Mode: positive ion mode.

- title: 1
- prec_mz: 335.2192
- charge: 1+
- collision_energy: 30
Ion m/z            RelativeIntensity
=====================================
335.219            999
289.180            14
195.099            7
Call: Best ion formula, uncertain: C18H32NaO4+. This ion alone may not settle the call. Retention time: 4.3 min.

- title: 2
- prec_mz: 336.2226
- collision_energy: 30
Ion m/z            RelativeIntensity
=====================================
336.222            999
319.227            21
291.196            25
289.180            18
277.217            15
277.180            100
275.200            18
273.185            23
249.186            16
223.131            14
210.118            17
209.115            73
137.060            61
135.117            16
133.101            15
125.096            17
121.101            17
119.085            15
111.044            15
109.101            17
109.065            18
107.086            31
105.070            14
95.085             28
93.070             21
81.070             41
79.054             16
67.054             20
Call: Low-mass fragments fit 135.117 C10H15+, 133.101 C10H13+, 121.101 C9H13+, 119.085 C9H11+, 111.044 C6H7O2+, 109.101 C8H13+, 109.065 C7H9O+, 107.086 C8H11+, 105.070 C8H9+, 95.085 C7H11+, 93.070 C7H9+, 81.070 C6H9+, 79.054 C6H7+, 67.054 C5H7+. Formula: undetermined. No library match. Retention time: 4.3 min.

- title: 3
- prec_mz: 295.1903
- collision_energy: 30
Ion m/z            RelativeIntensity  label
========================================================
277.216            999
259.206            126
161.133            133                C12H17+
151.112            118                C10H15O+
149.132            139                C11H17+
147.117            184                C11H15+
139.112            223                C9H15O+
135.117            203                C10H15+
133.101            194                C10H13+
125.096            125                C8H13O+
121.101            234                C9H13+
119.085            127                C9H11+
111.080            171                C7H11O+
109.101            230                C8H13+
107.086            233                C8H11+
99.080             116                C6H11O+
97.101             147                C7H13+
95.085             352                C7H11+
93.070             328                C7H9+
91.054             112                C7H7+
83.086             221                C6H11+
83.049             110                C5H7O+
81.070             465                C6H9+
79.054             188                C6H7+
71.086             168                C5H11+
69.070             191                C5H9+
67.054             342                C5H7+
55.054             180                C4H7+
Call: Composition C17H27O4+; not identified further. This ion alone may not settle the call. Estimated probability 0.98. The spectrum may be mixed. Retention time: 4.3 min.

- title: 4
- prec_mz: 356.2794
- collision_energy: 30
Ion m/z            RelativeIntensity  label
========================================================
338.342            999
275.201            233                C18H27O2+ loss of C2H11NO2
125.096            145                C8H13O+
107.085            158                C8H11+
106.086            704
102.092            158
97.101             139                C7H13+
88.076             738
83.086             291                C6H11+
70.065             287
69.070             303                C5H9+
55.054             213                C4H7+
Call: Best ion formula, uncertain: C20H38NO4+. Estimated probability 0.76. The spectrum may be mixed. Retention time: 4.4 min.

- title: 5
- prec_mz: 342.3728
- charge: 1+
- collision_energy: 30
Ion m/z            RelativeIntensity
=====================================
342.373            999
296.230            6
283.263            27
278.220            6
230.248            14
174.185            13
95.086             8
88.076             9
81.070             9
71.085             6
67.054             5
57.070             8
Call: Low-mass fragments fit 174.185 C10H24NO+, 95.086 C7H11+, 88.076 C4H10NO+, 81.070 C6H9+, 71.085 C5H11+, 67.054 C5H7+, 57.070 C4H9+. Formula: undetermined. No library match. Retention time: 4.3 min.

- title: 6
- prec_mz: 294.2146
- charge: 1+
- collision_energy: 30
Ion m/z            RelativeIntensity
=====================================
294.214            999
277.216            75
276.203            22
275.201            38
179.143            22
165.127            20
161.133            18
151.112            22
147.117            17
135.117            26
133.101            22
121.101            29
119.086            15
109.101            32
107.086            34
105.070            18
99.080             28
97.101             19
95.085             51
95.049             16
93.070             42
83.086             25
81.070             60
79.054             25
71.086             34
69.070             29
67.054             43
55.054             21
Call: Composition C18H29O3+; not identified further. Likely class: Fatty Acyls. The selected precursor is its M+1 isotope peak. Estimated probability 0.94. Retention time: 4.4 min.

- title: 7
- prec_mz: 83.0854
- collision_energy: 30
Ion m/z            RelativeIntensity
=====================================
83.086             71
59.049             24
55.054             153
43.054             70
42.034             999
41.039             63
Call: Composition C6H11+; not identified further. Possibly formed in the source. Some main peaks are unassigned, so the spectrum may be mixed. Retention time: 4.4 min.

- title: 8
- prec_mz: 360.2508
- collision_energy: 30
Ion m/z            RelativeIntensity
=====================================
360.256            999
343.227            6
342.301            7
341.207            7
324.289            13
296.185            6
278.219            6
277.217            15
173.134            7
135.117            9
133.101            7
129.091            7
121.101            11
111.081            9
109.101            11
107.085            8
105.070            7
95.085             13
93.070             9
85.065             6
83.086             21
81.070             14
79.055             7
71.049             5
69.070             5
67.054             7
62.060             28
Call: Low-mass fragments fit 135.117 C10H15+, 133.101 C10H13+, 129.091 C7H13O2+, 121.101 C9H13+, 111.081 C7H11O+, 109.101 C8H13+, 107.085 C8H11+, 105.070 C8H9+, 95.085 C7H11+, 93.070 C7H9+, 85.065 C5H9O+, 83.086 C6H11+, 81.070 C6H9+, 79.055 C6H7+, 71.049 C4H7O+, 69.070 C5H9+, 67.054 C5H7+, 62.060 C2H8NO+. Formula: undetermined. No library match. Retention time: 4.3 min.

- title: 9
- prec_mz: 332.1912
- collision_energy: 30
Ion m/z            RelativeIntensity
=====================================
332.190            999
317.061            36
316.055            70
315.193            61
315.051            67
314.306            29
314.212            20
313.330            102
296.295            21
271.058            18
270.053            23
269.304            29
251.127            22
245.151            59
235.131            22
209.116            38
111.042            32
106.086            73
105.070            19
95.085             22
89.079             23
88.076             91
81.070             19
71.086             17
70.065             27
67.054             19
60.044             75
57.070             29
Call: Low-mass fragments fit 106.086 C4H12NO2+, 105.070 C8H9+, 95.085 C7H11+, 88.076 C4H10NO+, 81.070 C6H9+, 71.086 C5H11+, 70.065 C4H8N+, 67.054 C5H7+, 60.044 C2H6NO+, 57.070 C4H9+. Possible markers: 70.065 (proline immonium). Formula: undetermined. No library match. Retention time: 4.2 min.

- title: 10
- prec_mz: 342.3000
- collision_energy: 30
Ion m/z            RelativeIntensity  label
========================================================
342.300            575                precursor
324.290            174                C20H38NO2+ loss of H2O
306.280            40                 C20H36NO+ loss of 2 H2O
298.274            344                C18H36NO2+ loss of C2H4O
283.263            175                C18H35O2+ loss of C2H5NO
280.264            315                C18H34NO+ loss of C2H6O2
277.217            51
275.202            45
147.117            45                 C11H15+
135.116            58                 C10H15+
133.101            53                 C10H13+
123.117            41                 C9H15+
121.101            119                C9H13+
119.085            58                 C9H11+
109.101            160                C8H13+
107.086            123                C8H11+
97.101             56                 C7H13+
95.086             178                C7H11+
93.070             83                 C7H9+
91.054             41                 C7H7+
88.076             744                C4H10NO+
83.086             73                 C6H11+
81.070             158                C6H9+
79.054             52                 C6H7+
69.070             95                 C5H9+
67.054             126                C5H7+
62.060             253                C2H8NO+
60.044             999                C2H6NO+
Call: Best ion formula, uncertain: C20H40NO3+. Estimated probability 0.81. The spectrum may be mixed. Retention time: 4.4 min.

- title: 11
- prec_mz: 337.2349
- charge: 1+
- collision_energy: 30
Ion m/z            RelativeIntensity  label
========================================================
337.235            999                precursor
319.227            9
291.196            8
277.181            13
273.186            11
137.060            9                  C8H9O2+
125.096            5                  C8H13O+
109.101            5                  C8H13+
107.085            6                  C8H11+
105.070            5                  C8H9+
95.086             6                  C7H11+
81.070             13                 C6H9+
Call: Best ion formula, uncertain: C18H34NaO4+. The call may need more than this one scan. Estimated probability 0.78. Retention time: 4.3 min.

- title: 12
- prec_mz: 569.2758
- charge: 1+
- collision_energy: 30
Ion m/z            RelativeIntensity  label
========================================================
569.276            999                precursor
551.265            13                 C33H35N4O4+ loss of H2O
542.286            9
541.282            37                 C32H37N4O4+ loss of CO
538.257            13                 C32H34N4O4+•
510.259            19
509.256            66                 C31H33N4O3+ loss of C2H4O2
508.247            7
481.232            11
469.262            9                  C31H35NO3+•
Call: C33H37N4O5+; most likely C33H36N4O5 as [M+H]+. No structure assigned. Likely class: Tetrapyrroles and derivatives. Estimated probability 0.82. Retention time: 4.3 min.
Structure candidates for C33H36N4O5 [M+H]+, most likely first: C=CC1C2=Cc3[nH]c(c(CCC(=O)O)c3C)C=c3[nH]c(c(C)c3CCC(=O)O)=Cc3[nH]c(c(=CO)c3C)=CC(=C1C)N2: 0.36 | C=Cc1c2[nH]c(c1C)C=c1[nH]c(c(CCC(=O)O)c1C)=Cc1[nH]c(c(C)c1CCC(=O)O)C=c1[nH]c(c(C)c1CO)=C2: 0.09 | something else: 0.55

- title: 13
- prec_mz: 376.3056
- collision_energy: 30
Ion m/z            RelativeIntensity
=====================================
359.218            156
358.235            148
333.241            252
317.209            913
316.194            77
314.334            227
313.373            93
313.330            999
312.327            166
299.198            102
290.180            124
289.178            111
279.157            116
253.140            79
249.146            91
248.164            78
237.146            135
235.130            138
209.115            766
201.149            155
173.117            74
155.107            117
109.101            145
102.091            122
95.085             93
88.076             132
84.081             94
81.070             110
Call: Composition C20H42NO5+; not identified further. This ion alone may not settle the call. Retention time: 4.3 min.

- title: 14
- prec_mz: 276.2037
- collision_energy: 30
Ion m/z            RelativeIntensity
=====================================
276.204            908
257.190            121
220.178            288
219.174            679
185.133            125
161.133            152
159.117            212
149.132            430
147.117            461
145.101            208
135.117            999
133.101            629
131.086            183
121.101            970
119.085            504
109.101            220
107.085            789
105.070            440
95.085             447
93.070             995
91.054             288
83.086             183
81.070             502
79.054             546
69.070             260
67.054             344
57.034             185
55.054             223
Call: Low-mass fragments fit 149.132 C11H17+, 135.117 C10H15+, 121.101 C9H13+, 109.101 C8H13+, 107.085 C8H11+, 95.085 C7H11+, 93.070 C7H9+, 83.086 C6H11+, 81.070 C6H9+, 79.054 C6H7+, 69.070 C5H9+, 67.054 C5H7+, 57.034 C3H5O+, 55.054 C4H7+. Formula: undetermined. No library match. Retention time: 4.4 min.

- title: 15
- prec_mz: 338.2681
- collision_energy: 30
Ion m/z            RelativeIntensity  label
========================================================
321.257            86
320.259            999                C20H34NO2+ loss of H2O
278.183            169
277.217            108                C18H29O2+ loss of C2H7NO
277.180            307
249.184            56                 C16H25O2+ loss of C4H11NO
240.196            276                C14H26NO2+ loss of C6H10O
222.185            146                C14H24NO+
179.143            101                C12H19O+
161.133            52                 C12H17+
151.112            63                 C10H15O+
145.101            46                 C11H13+
138.063            66
137.060            263                C8H9O2+
135.117            80                 C10H15+
133.101            49                 C10H13+
125.096            48                 C8H13O+
121.101            82                 C9H13+
119.085            46                 C9H11+
109.101            74                 C8H13+
107.086            60                 C8H11+
99.080             123                C6H11O+
95.085             122                C7H11+
93.070             70                 C7H9+
81.070             120                C6H9+
71.086             180                C5H11+
67.054             69                 C5H7+
62.060             681                C2H8NO+
Call: Likely the lipid NAE 18:3;O (C20H35NO3, [M+H]+). Estimated probability 0.78. The spectrum may be mixed. Retention time: 4.3 min.

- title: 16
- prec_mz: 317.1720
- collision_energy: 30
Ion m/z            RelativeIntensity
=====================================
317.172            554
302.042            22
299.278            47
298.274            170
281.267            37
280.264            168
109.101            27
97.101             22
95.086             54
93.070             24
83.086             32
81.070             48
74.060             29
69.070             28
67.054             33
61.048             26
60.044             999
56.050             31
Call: Composition C17H26NaO4+; not identified further. This ion alone may not settle the call. The spectrum may be mixed. Retention time: 4.3 min.

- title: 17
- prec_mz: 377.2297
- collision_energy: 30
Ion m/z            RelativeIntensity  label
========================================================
377.230            999                precursor
359.215            18
358.238            5
333.240            32                 C19H34NaO3+ loss of CO2
332.225            6
318.214            7
317.208            75                 C18H30NaO3+ loss of C2H4O2
314.333            15
299.197            11
279.154            7
277.215            5                  C18H29O2+
253.140            8                  C12H22NaO4+
249.146            14                 C13H22NaO3+
248.165            6
237.145            19                 C12H22NaO3+
209.115            94                 C10H18NaO3+
201.148            7                  C11H21O3+
155.107            7                  C9H15O2+
147.117            5                  C11H15+
130.087            6
109.101            12                 C8H13+
107.086            8                  C8H11+
95.085             6                  C7H11+
93.070             6                  C7H9+
84.081             6
Call: Best ion formula, uncertain: C20H34NaO5+. Estimated probability 0.62. Retention time: 4.3 min.

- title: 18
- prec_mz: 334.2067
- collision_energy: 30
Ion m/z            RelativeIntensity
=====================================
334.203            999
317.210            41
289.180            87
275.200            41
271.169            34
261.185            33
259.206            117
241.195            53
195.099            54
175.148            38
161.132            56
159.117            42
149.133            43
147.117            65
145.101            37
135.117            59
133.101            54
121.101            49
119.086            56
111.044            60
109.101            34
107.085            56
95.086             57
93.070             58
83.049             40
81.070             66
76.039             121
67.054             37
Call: Best ion formula, uncertain: C18H30NaO4+. The selected precursor is its M+1 isotope peak. Estimated probability 0.69. Retention time: 4.4 min.

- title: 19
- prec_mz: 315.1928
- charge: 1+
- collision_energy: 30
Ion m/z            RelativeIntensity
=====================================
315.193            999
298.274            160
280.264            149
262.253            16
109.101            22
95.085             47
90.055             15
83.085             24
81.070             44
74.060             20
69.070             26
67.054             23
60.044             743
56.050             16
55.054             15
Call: Best ion formula, uncertain: C18H28NaO3+. This ion alone may not settle the call. Some main peaks are unassigned, so the spectrum may be mixed. Retention time: 4.4 min.

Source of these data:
Organism or sample type: Medicago sativa (alfalfa silage)
MS platform: Thermo Orbitrap Exploris 120
Study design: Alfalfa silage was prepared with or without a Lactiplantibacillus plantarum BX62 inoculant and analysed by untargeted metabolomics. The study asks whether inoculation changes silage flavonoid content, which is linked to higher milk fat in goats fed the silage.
This injection: method: positive mode; material: alfalfa silage; treatment: Lactiplantibacillus plantarum BX62 inoculation; sample source: BX62 Silage; factor: BX62 inoculation
Dataset: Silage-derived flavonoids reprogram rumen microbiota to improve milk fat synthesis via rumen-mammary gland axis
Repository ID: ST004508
